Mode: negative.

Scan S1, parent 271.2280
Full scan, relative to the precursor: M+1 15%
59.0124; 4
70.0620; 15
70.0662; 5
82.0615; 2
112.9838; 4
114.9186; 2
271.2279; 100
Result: Best ion formula, uncertain: C16H31O3-. A better scan would help confirm this. Eluted at 16.9 min. Collision energy 21.5.

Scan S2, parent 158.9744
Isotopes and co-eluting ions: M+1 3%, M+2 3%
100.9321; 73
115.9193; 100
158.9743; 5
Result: Likely inorganic or metal-containing ion. (p = 0.80). Eluted at 16.9 min. Collision energy 21.5.

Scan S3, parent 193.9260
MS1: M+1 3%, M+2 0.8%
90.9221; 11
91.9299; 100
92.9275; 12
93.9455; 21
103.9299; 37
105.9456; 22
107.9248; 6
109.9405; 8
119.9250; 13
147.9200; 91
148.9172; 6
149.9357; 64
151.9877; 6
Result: Likely inorganic or metal-containing ion. (p = 0.80). Eluted at 16.9 min. Collision energy 21.5.

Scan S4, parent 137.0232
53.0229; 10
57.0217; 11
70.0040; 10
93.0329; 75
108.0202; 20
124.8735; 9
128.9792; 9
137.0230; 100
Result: Likely inorganic or metal-containing ion. A better scan would help confirm this. (p = 0.78) The spectrum may be mixed. Eluted at 16.8 min. Collision energy 21.5.

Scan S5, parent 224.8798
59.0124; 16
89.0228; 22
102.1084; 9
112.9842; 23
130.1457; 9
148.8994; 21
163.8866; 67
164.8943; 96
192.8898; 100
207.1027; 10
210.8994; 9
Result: Likely inorganic or metal-containing ion. (p = 0.80) The spectrum may be mixed. Eluted at 16.9 min. Collision energy 21.5.

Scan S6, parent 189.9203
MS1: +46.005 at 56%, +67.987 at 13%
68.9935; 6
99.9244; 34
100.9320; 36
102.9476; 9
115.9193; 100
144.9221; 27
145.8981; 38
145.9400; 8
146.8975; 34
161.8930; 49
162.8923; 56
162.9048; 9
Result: Likely inorganic or metal-containing ion. (p = 0.80). Eluted at 16.9 min. Collision energy 21.5.

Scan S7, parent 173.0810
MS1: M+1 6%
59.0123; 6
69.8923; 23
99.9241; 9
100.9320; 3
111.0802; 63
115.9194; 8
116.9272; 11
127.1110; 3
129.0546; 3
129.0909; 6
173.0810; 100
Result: Likely inorganic or metal-containing ion. A better scan would help confirm this. (p = 0.78). Eluted at 16.9 min. Collision energy 21.5.

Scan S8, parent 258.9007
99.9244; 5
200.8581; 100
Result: Likely inorganic or metal-containing ion. A better scan would help confirm this. (p = 0.78). Eluted at 16.9 min. Collision energy 21.5.

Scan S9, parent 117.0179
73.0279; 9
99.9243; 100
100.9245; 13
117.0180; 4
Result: Likely inorganic or metal-containing ion. (p = 0.80) The spectrum may be mixed. Eluted at 16.9 min. Collision energy 21.5.

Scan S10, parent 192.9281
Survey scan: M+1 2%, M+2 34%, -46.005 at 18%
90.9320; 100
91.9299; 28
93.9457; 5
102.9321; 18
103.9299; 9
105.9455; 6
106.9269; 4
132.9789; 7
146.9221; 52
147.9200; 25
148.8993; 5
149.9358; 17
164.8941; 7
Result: Likely inorganic or metal-containing ion. (p = 0.80). Eluted at 16.9 min. Collision energy 21.5.

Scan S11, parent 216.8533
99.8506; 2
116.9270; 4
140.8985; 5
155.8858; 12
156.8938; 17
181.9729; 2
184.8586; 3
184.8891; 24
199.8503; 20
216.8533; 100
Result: Likely inorganic or metal-containing ion. (p = 0.80). Eluted at 16.9 min. Collision energy 21.5.

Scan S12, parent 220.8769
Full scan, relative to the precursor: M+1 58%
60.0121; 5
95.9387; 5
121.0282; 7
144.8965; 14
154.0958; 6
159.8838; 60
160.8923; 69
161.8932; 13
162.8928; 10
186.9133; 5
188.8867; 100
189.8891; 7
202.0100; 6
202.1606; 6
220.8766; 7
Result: Likely inorganic or metal-containing ion. (p = 0.80). Eluted at 16.9 min. Collision energy 21.5.

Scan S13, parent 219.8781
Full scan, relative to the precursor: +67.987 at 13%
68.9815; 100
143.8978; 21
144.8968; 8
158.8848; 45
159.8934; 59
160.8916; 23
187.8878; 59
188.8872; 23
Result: Likely inorganic or metal-containing ion. (p = 0.80). Eluted at 16.9 min. Collision energy 21.5.

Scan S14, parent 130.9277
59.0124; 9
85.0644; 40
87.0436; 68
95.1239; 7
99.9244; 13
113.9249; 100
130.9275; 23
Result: Likely inorganic or metal-containing ion. (p = 0.80) The spectrum may be mixed. Eluted at 16.9 min. Collision energy 21.5.

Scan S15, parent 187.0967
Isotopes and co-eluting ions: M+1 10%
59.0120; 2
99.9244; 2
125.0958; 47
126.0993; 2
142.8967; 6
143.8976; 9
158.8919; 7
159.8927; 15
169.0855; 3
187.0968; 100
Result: Likely inorganic or metal-containing ion. A better scan would help confirm this. (p = 0.78). Eluted at 16.9 min. Collision energy 21.5.

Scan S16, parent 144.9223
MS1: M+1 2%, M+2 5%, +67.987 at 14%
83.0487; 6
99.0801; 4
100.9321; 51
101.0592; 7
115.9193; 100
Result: Likely inorganic or metal-containing ion. (p = 0.80). Eluted at 16.9 min. Collision energy 21.5.

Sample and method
Source: Solanum lycopersicum
Mass spectrometer: Thermo Q Exactive Plus Orbitrap
Sample metadata: treatment: control (no waterlogging); extract: isopropanol/chloroform/methanol lipid extraction; method: C30 reversed phase, negative mode; material: roots; strain: Moneymaker
Data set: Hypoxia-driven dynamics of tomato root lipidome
